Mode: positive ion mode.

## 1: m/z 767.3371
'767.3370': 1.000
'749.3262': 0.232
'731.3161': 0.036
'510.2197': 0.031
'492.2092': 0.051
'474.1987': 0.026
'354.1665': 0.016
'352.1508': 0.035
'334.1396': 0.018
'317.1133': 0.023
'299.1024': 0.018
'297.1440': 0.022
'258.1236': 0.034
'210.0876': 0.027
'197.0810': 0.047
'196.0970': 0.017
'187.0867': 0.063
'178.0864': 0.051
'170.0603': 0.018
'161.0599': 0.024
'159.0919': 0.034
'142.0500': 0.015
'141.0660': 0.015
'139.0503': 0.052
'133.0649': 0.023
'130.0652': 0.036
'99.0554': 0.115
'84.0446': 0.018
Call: Tentative composition C36H47N8O11+. (p = 0.57). It comes off at 2.4 min.
Annotated peaks: 767.3370: C36H47N8O11+ precursor; 749.3262: C36H45N8O10+ (loss of H2O); 731.3161: C36H43N8O9+ (loss of 2 H2O); 492.2092: C22H30N5O8+; 299.1024: C16H15N2O4+; 297.1440: C14H21N2O5+; 258.1236: C14H16N3O2+; 210.0876: C9H12N3O3+; 197.0810: C10H13O4+; 196.0970: C10H14NO3+; 187.0867: C11H11N2O+; 178.0864: C10H12NO2+; 170.0603: C11H8NO+; 161.0599: C10H9O2+; 159.0919: C10H11N2+; 142.0500: C6H8NO3+; 141.0660: C6H9N2O2+; 139.0503: C6H7N2O2+; 133.0649: C9H9O+; 130.0652: C9H8N+; 99.0554: C4H7N2O+; 84.0446: C4H6NO+

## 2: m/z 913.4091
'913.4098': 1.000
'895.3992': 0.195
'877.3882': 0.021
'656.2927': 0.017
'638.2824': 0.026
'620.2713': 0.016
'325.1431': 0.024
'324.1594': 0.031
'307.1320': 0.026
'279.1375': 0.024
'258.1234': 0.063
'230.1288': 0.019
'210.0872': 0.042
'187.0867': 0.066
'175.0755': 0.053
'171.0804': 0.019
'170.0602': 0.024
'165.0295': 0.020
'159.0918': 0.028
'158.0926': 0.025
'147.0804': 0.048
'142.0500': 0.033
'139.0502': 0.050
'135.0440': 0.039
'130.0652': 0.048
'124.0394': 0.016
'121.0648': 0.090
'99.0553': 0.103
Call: Ion C46H57N8O12+, likely [M+H]+ of C46H56N8O12; structure open. (p = 0.78). It comes off at 3.1 min.
Annotated peaks: 913.4098: C46H57N8O12+ precursor; 895.3992: C46H55N8O11+ (loss of H2O); 877.3882: C46H53N8O10+ (loss of 2 H2O); 638.2824: C32H40N5O9+; 325.1431: C20H21O4+; 324.1594: C20H22NO3+; 279.1375: C19H19O2+; 258.1234: C14H16N3O2+; 230.1288: C13H16N3O+; 210.0872: C9H12N3O3+; 187.0867: C11H11N2O+; 175.0755: C11H11O2+; 171.0804: C12H11O+; 170.0602: C11H8NO+; 165.0295: C7H5N2O3+; 159.0918: C10H11N2+; 158.0926: C6H12N3O2+; 147.0804: C10H11O+; 142.0500: C6H8NO3+; 139.0502: C6H7N2O2+; 135.0440: C8H7O2+; 130.0652: C9H8N+; 124.0394: C6H6NO2+; 121.0648: C8H9O+; 99.0553: C4H7N2O+

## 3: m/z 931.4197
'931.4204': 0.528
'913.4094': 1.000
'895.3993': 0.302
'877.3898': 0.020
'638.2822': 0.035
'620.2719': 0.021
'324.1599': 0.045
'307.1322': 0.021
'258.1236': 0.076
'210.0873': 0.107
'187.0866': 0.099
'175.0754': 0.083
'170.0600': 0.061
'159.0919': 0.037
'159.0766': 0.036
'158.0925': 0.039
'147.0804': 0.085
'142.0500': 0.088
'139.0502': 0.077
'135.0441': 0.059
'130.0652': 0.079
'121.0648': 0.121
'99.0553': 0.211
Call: Ion C46H59N8O13+, likely [M+H]+ of C46H58N8O13; structure open. This scan alone may not settle the call. (p = 0.72). It comes off at 3.2 min.
Annotated peaks: 931.4204: C46H59N8O13+ precursor; 913.4094: C46H57N8O12+ (loss of H2O); 895.3993: C46H55N8O11+ (loss of 2 H2O); 324.1599: C20H22NO3+; 258.1236: C14H16N3O2+; 210.0873: C9H12N3O3+; 187.0866: C11H11N2O+; 175.0754: C11H11O2+; 170.0600: C11H8NO+; 147.0804: C10H11O+; 142.0500: C6H8NO3+; 139.0502: C6H7N2O2+; 135.0441: C8H7O2+; 130.0652: C9H8N+; 121.0648: C8H9O+; 99.0553: C4H7N2O+

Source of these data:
Organism or sample type: Methylobacter tundripaludum
MS platform: Q-Exactive
Preparation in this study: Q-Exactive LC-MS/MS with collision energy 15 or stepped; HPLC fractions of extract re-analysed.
Study design: Non-targeted MS/MS screening of natural products from the methanotroph Methylobacter tundripaludum. Wild type, a knockout mutant and 15N-labelled cultures were analysed, along with chromatographic fractions for structure elucidation.
This injection: method: stepped collision energy
Study: Methylobacter Natural Product Discovery
Repository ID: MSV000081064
